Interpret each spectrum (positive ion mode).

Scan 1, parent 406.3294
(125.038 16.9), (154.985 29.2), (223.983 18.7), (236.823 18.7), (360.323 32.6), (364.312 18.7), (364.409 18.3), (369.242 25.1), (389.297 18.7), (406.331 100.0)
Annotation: Ion formula probably C25H44NO3+. A better scan would help confirm this. Some main peaks are unassigned, so the spectrum may be mixed. Eluted at 8.7 min.

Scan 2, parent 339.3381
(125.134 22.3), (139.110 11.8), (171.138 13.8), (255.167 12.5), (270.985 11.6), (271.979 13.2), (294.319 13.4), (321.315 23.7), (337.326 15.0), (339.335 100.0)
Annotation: By mass alone: 125.134 C9H17+. Eluted at 8.9 min.

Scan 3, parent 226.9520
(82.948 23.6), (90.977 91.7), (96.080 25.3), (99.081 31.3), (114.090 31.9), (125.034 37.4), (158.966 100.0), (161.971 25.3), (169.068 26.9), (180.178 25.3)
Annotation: Likely inorganic or metal-containing ion. A better scan would help confirm this. Eluted at 9.0 min.

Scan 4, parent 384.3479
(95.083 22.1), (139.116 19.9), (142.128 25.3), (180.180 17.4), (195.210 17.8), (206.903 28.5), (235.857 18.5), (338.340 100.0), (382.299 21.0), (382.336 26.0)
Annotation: Ion formula C23H46NO3+; adduct and structure open. Some main peaks are unassigned, so the spectrum may be mixed. Eluted at 9.1 min.

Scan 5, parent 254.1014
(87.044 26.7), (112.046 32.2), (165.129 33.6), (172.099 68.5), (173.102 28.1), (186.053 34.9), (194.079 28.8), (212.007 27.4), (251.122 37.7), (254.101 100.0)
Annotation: Neutral losses: C2H4O2 to 194.079. By mass alone: 87.044 C4H7O2+. Eluted at 9.2 min.

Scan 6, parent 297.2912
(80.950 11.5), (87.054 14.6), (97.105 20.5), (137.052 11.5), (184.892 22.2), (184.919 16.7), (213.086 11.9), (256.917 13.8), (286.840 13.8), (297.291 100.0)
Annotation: Unknown. Eluted at 9.2 min.

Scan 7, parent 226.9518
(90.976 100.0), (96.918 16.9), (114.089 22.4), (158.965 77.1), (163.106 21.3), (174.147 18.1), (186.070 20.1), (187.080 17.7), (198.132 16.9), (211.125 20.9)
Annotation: Likely inorganic or metal-containing ion. A better scan would help confirm this. Eluted at 9.3 min.

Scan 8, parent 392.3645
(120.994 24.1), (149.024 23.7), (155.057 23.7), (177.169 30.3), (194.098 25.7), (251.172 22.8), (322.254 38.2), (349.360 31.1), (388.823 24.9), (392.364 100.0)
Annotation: Neutral losses: HNCO to 349.360. Eluted at 9.4 min.

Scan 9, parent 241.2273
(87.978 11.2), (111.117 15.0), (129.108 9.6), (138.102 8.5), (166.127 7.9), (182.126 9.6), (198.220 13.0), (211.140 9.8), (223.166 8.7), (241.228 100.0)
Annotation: Neutral losses: HNCO to 198.220. By mass alone: 111.117 C8H15+. Eluted at 9.9 min.

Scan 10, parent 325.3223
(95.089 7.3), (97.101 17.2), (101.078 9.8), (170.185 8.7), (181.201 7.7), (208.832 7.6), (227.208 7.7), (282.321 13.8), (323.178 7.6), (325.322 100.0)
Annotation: By mass alone: 97.101 C7H13+. Eluted at 9.9 min.

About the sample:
Listed for the study as a whole: Homo sapiens, environmental samples
Mass spectrometer: maXis
Preparation in this study: Skin swabs extracted; C18 reversed-phase LC-MS/MS, positive mode, maXis qTOF.
Method: C18 reversed-phase, positive mode, maXis
Material: hand wipe
Dataset: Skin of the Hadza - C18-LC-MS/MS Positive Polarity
